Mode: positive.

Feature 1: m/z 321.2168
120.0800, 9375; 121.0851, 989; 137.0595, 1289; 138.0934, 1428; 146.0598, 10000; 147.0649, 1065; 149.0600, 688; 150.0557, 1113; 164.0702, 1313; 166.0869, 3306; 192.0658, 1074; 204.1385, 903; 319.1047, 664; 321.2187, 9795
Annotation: Ion formula probably C18H29N2O3+. (p = 0.57). Retention time: 194 s.
Fragment ions: 120.0800 = C8H10N+; 137.0595 = C8H9O2+; 146.0598 = C9H8NO+; 149.0600 = C9H9O2+; 150.0557 = C8H8NO2+; 164.0702 = C9H10NO2+; 166.0869 = C9H12NO2+; 192.0658 = C10H10NO3+; 204.1385 = C13H18NO+; 321.2187 = C18H29N2O3+ (precursor)
Structure candidates for C18H28N2O3 [M+H]+, most likely first: 2-(octylcarbamoylamino)-3-phenylpropanoic acid, CCCCCCCCNC(=O)NC(Cc1ccccc1)C(=O)O: 0.06; NCCCCCCCCC(=O)NC(Cc1ccccc1)C(=O)O (in silico): 0.04; something else: 0.90

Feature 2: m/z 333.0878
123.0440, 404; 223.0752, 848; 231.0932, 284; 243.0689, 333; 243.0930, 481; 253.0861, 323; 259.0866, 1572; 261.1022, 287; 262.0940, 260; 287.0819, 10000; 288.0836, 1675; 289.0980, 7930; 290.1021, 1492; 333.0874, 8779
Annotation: C19H13N2O4+; most likely C19H12N2O4 as [M+H]+. No structure assigned. (p = 0.84). Retention time: 180 s.
Fragment ions: 223.0752 = C15H11O2+; 243.0930 = C17H11N2+ (C2H2O4 lost); 259.0866 = C17H11N2O+ (C2H2O3 lost); 287.0819 = C18H11N2O2+ (CH2O2 lost); 289.0980 = C18H13N2O2+ (CO2 lost); 333.0874 = C19H13N2O4+ (precursor)
Structure candidates for C19H12N2O4 [M+H]+, most likely first: O=C(O)C1=C2C(O)=Nc3cccc(c32)C2(C1)C(O)=Nc1ccccc12: 0.13; O=C(O)c1c2[nH]c3ccc(O)cc3c2cc2[nH]c3ccc(O)cc3c12: 0.07; something else: 0.80

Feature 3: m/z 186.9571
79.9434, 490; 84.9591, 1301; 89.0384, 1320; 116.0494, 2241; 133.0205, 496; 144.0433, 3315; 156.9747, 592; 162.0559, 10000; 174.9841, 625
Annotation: No confident formula. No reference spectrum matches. Retention time: 100 s.

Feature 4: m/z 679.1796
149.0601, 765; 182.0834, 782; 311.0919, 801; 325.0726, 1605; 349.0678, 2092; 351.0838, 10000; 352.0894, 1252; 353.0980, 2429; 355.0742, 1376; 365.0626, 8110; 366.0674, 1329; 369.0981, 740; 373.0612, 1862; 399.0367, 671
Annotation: Ion formula probably C36H32NaO12+. (p = 0.72). Retention time: 214 s.
Fragment ions: 149.0601 = C9H9O2+; 311.0919 = C18H15O5+; 349.0678 = C18H14NaO6+; 351.0838 = C18H16NaO6+; 365.0626 = C18H14NaO7+; 369.0981 = C20H17O7+; 399.0367 = C19H11O10+

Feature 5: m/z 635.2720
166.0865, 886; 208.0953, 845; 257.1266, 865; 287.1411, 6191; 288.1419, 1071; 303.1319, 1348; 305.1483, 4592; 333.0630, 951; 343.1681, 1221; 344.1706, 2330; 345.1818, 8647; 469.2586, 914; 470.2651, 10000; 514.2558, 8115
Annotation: C33H39N4O9+; most likely C33H38N4O9 as [M+H]+. No structure assigned. This scan alone may not settle the call. (p = 0.71). Retention time: 234 s.
Fragment ions: 166.0865 = C9H12NO2+; 287.1411 = C19H17N3+•; 303.1319 = C13H21NO7+•; 333.0630 = C17H9N4O4+; 344.1706 = C16H26NO7+; 345.1818 = C19H25N2O4+; 514.2558 = C27H36N3O7+

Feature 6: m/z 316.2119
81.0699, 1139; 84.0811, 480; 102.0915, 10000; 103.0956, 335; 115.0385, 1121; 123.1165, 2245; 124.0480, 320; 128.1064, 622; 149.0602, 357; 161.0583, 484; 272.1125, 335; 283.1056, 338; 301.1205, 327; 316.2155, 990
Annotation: C16H30NO5+; most likely C16H29NO5 as [M+H]+. No structure assigned. Class: Fatty Acyls. (p = 0.89). Retention time: 160 s.
Fragment ions: 81.0699 = C6H9+; 84.0811 = C5H10N+; 102.0915 = C5H12NO+; 115.0385 = C5H7O3+; 123.1165 = C9H15+; 128.1064 = C7H14NO+; 316.2155 = C16H30NO5+ (precursor)
Structure candidates for C16H29NO5 [M+H]+, most likely first: COC(=O)CCC(=O)OCCN1C(C)(C)CC(O)CC1(C)C: 0.11; CC1(C)CC(OC(=O)CCCC(=O)O)CC(C)(C)N1CCO (in silico): 0.03; COC(=O)CCC(=O)OC1CC(C)(C)N(CCO)C(C)(C)C1 (in silico): 0.03; something else: 0.83

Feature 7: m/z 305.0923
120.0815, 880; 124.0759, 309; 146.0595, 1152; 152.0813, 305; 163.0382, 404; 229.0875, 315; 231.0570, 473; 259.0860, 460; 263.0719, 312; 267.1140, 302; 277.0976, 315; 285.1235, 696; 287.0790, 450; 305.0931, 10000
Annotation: Ion formula probably C18H13N2O3+. Retention time: 184 s.

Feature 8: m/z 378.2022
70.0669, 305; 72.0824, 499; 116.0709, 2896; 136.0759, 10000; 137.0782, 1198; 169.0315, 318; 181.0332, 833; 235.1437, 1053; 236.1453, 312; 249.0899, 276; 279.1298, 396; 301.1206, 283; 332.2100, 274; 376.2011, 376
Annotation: [M+H]+ of C19H27N3O5; a weak lead is Tyr-Val-Pro, CC(C)C(NC(=O)C(N)Cc1ccc(O)cc1)C(=O)N1CCCC1C(=O)O or something close to it. This scan alone may not settle the call. (p = 0.52). Retention time: 176 s.
Fragment ions: 116.0709 = C5H10NO2+; 136.0759 = C8H10NO+; 235.1437 = C13H19N2O2+
Structure candidates for C19H27N3O5 [M+H]+, most likely first: Tyr-Val-Pro, CC(C)C(NC(=O)C(N)Cc1ccc(O)cc1)C(=O)N1CCCC1C(=O)O: 0.52; Val-Tyr-Pro, CC(C)C(N)C(=O)NC(Cc1ccc(O)cc1)C(=O)N1CCCC1C(=O)O: 0.04; something else: 0.44

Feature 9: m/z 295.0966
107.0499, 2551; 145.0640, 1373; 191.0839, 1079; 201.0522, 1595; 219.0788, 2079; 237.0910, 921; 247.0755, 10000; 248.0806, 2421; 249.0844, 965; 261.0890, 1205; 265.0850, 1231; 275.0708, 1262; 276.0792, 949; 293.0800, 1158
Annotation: Ion formula probably C18H15O4+. Another ion of the same compound would help confirm this. (p = 0.76). Retention time: 209 s.
Fragment ions: 107.0499 = C7H7O+; 145.0640 = C10H9O+; 237.0910 = C16H13O2+ (C2H2O2 lost); 247.0755 = C17H11O2+ (CH4O2 lost); 265.0850 = C17H13O3+ (CH2O lost)

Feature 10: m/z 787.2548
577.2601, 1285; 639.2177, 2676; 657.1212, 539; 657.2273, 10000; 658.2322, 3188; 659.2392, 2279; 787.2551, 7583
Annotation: Ion formula probably C31H44N6O16P+. Retention time: 165 s.

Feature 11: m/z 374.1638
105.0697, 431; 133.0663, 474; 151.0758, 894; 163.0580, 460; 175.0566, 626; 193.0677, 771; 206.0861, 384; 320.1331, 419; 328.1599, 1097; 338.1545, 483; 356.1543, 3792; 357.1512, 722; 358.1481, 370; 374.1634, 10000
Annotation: C17H28NO6S+; most likely C17H27NO6S as [M+H]+. No structure assigned. (p = 0.71). Retention time: 147 s.
Fragment ions: 105.0697 = C8H9+; 151.0758 = C9H11O2+; 163.0580 = C10H11S+; 193.0677 = C11H13OS+; 320.1331 = C17H22NO3S+ (3 H2O lost); 356.1543 = C17H26NO5S+ (H2O lost); 374.1634 = C17H28NO6S+ (precursor)

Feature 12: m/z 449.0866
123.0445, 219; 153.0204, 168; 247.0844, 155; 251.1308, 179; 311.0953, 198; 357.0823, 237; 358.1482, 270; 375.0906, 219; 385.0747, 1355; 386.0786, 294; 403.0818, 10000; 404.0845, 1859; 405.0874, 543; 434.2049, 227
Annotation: Ion formula probably C24H17O9+. Another ion of the same compound would help confirm this. (p = 0.86). Retention time: 230 s.
Fragment ions: 403.0818 = C23H15O7+ (CH2O2 lost)

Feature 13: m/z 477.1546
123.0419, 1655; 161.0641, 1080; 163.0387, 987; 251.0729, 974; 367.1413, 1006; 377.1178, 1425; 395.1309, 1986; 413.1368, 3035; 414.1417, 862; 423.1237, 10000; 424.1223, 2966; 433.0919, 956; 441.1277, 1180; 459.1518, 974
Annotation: Ion formula probably C27H25O8+. This scan alone may not settle the call. Retention time: 233 s.

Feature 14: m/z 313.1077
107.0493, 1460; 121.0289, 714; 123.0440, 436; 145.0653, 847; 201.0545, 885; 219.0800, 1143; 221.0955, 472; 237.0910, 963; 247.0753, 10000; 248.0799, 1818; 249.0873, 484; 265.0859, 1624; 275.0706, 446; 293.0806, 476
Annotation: C18H17O5+; most likely C18H16O5 as [M+H]+. No structure assigned. (p = 0.80). Retention time: 209 s.
Fragment ions: 107.0493 = C7H7O+; 121.0289 = C7H5O2+; 145.0653 = C10H9O+; 201.0545 = C12H9O3+; 219.0800 = C16H11O+ (C2H6O4 lost); 221.0955 = C16H13O+ (C2H4O4 lost); 237.0910 = C16H13O2+ (C2H4O3 lost); 247.0753 = C17H11O2+ (CH6O3 lost); 265.0859 = C17H13O3+ (CH4O2 lost)

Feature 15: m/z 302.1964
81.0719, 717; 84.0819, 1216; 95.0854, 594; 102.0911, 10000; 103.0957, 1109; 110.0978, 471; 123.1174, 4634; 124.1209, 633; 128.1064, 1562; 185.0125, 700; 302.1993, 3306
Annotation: [M+H]+ of C15H27NO5; best candidate, uncertain: CC1(C)CC(OC(=O)CCC(=O)O)CC(C)(C)N1CCO. (p = 0.65). Retention time: 60 s.
Fragment ions: 95.0854 = C7H11+; 102.0911 = C5H12NO+; 123.1174 = C9H15+; 128.1064 = C7H14NO+; 302.1993 = C15H28NO5+ (precursor)
Structure candidates for C15H27NO5 [M+H]+, most likely first: CC1(C)CC(OC(=O)CCC(=O)O)CC(C)(C)N1CCO: 0.65; CC1(C)CC(O)CC(C)(C)N1CCOC(=O)CCC(=O)O: 0.05; CCON1C(C)(C)CC(OC(=O)CCC(=O)O)CC1(C)C: 0.04; CC(O)N1C(C)(C)CC(OC(=O)CCC(=O)O)CC1(C)C: 0.03; something else: 0.23

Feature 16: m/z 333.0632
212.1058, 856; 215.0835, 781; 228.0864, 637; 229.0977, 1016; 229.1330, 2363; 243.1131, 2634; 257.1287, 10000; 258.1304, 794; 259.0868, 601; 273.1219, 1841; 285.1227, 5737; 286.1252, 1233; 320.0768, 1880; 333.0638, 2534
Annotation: Composition C12H14N4NaO4S+; not identified further. Another ion of the same compound would help confirm this. Much of the strong signal is not assigned to this ion. Retention time: 236 s.

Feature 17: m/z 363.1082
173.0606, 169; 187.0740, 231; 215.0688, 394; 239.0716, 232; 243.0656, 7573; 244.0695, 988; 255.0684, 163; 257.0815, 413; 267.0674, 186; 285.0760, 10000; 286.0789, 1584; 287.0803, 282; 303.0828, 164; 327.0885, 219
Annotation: C18H19O8+; most likely C18H18O8 as [M+H]+. No structure assigned. (p = 0.86). Retention time: 193 s.
Fragment ions: 243.0656 = C14H11O4+; 257.0815 = C15H13O4+; 285.0760 = C16H13O5+ (C2H6O3 lost)

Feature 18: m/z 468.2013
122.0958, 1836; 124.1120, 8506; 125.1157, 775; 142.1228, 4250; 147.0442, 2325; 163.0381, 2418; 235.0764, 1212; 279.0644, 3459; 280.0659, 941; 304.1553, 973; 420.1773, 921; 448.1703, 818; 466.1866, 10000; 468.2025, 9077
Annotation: Fragments with one fitting formula: 142.1228 C8H16NO+, 124.1120 C8H14N+. No confident formula. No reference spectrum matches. Retention time: 178 s.

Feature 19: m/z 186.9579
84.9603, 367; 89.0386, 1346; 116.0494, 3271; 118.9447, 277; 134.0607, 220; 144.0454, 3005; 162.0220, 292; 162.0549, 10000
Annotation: No confident formula. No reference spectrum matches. Retention time: 107 s.

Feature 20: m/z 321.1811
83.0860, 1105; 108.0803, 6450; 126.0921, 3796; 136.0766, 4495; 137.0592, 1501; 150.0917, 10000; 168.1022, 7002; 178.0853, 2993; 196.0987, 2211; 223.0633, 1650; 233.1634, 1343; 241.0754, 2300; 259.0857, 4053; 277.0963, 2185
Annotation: C17H25N2O4+; most likely C17H24N2O4 as [M+H]+. No structure assigned. (p = 0.85). Retention time: 240 s.
Fragment ions: 83.0860 = C6H11+; 108.0803 = C7H10N+; 126.0921 = C7H12NO+; 136.0766 = C8H10NO+; 137.0592 = C8H9O2+; 150.0917 = C9H12NO+; 168.1022 = C9H14NO2+

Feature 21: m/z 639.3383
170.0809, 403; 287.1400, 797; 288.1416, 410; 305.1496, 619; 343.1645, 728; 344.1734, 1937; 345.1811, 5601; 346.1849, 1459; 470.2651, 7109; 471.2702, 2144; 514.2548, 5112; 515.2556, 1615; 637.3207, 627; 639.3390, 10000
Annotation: Ion formula probably C34H47N4O8+. (p = 0.66). Retention time: 233 s.
Fragment ions: 170.0809 = C8H12NO3+; 287.1400 = C16H19N2O3+; 288.1416 = C8H22N3O8+; 305.1496 = C16H21N2O4+; 343.1645 = C19H23N2O4+; 344.1734 = C19H24N2O4+•; 345.1811 = C19H25N2O4+; 470.2651 = C26H36N3O5+; 514.2548 = C27H36N3O7+; 639.3390 = C34H47N4O8+ (precursor)

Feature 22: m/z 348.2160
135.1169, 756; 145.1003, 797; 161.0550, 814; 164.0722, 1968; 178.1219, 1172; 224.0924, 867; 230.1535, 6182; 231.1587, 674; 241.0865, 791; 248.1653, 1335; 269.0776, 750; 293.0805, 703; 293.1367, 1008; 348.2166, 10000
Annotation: Ion formula probably C20H30NO4+. (p = 0.84). Retention time: 230 s.
Fragment ions: 135.1169 = C10H15+; 145.1003 = C11H13+; 178.1219 = C11H16NO+; 224.0924 = C11H14NO4+; 230.1535 = C15H20NO+; 248.1653 = C15H22NO2+; 348.2166 = C20H30NO4+ (precursor)

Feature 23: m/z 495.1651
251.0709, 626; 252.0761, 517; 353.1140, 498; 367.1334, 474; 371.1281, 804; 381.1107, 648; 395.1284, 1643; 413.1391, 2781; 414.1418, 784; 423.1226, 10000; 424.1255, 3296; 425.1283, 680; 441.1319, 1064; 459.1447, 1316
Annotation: Ion formula probably C27H27O9+. (p = 0.52). Retention time: 233 s.
Fragment ions: 251.0709 = C16H11O3+; 367.1334 = C25H19O3+; 371.1281 = C24H19O4+; 395.1284 = C26H19O4+; 413.1391 = C26H21O5+ (CH6O4 lost); 423.1226 = C27H19O5+ (H8O4 lost); 441.1319 = C27H21O6+ (3 H2O lost); 459.1447 = C27H23O7+ (2 H2O lost)

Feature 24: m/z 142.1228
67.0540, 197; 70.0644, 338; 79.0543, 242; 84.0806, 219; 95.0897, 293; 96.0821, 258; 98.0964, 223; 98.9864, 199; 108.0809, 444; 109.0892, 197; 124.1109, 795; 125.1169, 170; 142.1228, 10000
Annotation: C8H16NO+; most likely C8H15NO as [M+H]+. No structure assigned. Class: Pyrrolizidines. (p = 0.95). Retention time: 19 s.
Fragment ions: 67.0540 = C5H7+ (C3H9NO lost); 70.0644 = C4H8N+ (C4H8O lost); 79.0543 = C6H7+ (C2H9NO lost); 84.0806 = C5H10N+ (C3H6O lost); 98.0964 = C6H12N+ (C2H4O lost); 108.0809 = C7H10N+ (CH6O lost); 142.1228 = C8H16NO+ (precursor)
Structure candidates for C8H15NO [M+H]+, most likely first: Laburnine, OCC1CCN2CCCC12: 0.33; something else: 0.67

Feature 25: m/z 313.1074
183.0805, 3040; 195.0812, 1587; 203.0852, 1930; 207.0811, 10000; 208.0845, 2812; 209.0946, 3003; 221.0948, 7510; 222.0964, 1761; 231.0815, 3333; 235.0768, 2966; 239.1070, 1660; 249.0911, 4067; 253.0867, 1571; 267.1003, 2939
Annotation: C18H17O5+; most likely C18H16O5 as [M+H]+. No structure assigned. (p = 0.84). Retention time: 173 s.
Fragment ions: 183.0805 = C13H11O+; 195.0812 = C14H11O+; 203.0852 = C16H11+; 207.0811 = C15H11O+; 231.0815 = C17H11O+ (CH6O4 lost); 239.1070 = C16H15O2+ (C2H2O3 lost); 249.0911 = C17H13O2+ (CH2O2 + H2O lost); 253.0867 = C16H13O3+ (C2H4O2 lost)

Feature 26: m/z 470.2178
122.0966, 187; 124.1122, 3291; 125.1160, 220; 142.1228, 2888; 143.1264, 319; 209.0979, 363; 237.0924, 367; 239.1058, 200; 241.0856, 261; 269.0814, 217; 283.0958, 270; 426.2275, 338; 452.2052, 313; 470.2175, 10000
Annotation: C26H32NO7+; most likely C26H31NO7 as [M+H]+. No structure assigned. (p = 0.76). Retention time: 215 s.
Fragment ions: 122.0966 = C8H12N+; 124.1122 = C8H14N+; 142.1228 = C8H16NO+; 237.0924 = C16H13O2+; 241.0856 = C15H13O3+; 269.0814 = C16H13O4+; 283.0958 = C17H15O4+; 426.2275 = C25H32NO5+ (CO2 lost); 452.2052 = C26H30NO6+ (H2O lost); 470.2175 = C26H32NO7+ (precursor)

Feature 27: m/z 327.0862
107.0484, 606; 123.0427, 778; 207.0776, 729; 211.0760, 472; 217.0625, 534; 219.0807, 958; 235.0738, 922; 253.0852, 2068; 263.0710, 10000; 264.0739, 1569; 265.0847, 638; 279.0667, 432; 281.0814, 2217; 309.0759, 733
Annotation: Composition C18H15O6+; not identified further. This scan alone may not settle the call. (p = 0.97). Retention time: 183 s.
Fragment ions: 107.0484 = C7H7O+; 211.0760 = C14H11O2+; 219.0807 = C16H11O+; 253.0852 = C16H13O3+ (C2H2O3 lost); 263.0710 = C17H11O3+ (CH2O2 + H2O lost); 279.0667 = C17H11O4+ (CH4O2 lost); 281.0814 = C17H13O4+ (CH2O2 lost); 309.0759 = C18H13O5+ (H2O lost)

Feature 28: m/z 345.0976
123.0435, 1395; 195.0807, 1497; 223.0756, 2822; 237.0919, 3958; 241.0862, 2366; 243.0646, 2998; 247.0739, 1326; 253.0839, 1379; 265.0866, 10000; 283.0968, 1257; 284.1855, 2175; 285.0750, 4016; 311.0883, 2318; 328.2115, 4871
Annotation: C18H17O7+; most likely C18H16O7 as [M+H]+. No structure assigned. This scan alone may not settle the call. (p = 0.88). Retention time: 193 s.
Fragment ions: 195.0807 = C14H11O+; 223.0756 = C15H11O2+; 237.0919 = C16H13O2+; 241.0862 = C15H13O3+; 243.0646 = C14H11O4+; 265.0866 = C17H13O3+ (CH4O4 lost); 283.0968 = C17H15O4+ (CH2O3 lost); 285.0750 = C16H13O5+ (C2H4O2 lost)

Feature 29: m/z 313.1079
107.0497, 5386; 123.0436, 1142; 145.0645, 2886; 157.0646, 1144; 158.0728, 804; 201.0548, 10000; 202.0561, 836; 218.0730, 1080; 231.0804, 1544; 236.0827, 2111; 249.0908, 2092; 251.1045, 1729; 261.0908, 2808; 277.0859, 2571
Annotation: C18H17O5+; most likely C18H16O5 as [M+H]+. No structure assigned. (p = 0.76). Retention time: 207 s.
Fragment ions: 107.0497 = C7H7O+; 145.0645 = C10H9O+; 157.0646 = C11H9O+; 201.0548 = C12H9O3+; 218.0730 = C16H10O+•; 231.0804 = C17H11O+ (CH6O4 lost); 236.0827 = C16H12O2+•; 249.0908 = C17H13O2+ (CH2O2 + H2O lost); 277.0859 = C18H13O3+ (2 H2O lost)

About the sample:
Sample origin: Ceratotherium simum simum
Instrument: maXis
Preparation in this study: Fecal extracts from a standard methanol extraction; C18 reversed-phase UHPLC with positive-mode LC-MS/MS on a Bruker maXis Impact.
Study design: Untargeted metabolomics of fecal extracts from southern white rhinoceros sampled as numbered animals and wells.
Sample: extract: methanol; method: C18 RP-UHPLC, positive mode, Bruker maXis Impact; material: feces
Data set: SD Zoo - TheWilds - Maxis
Keywords: Rhino, fecal
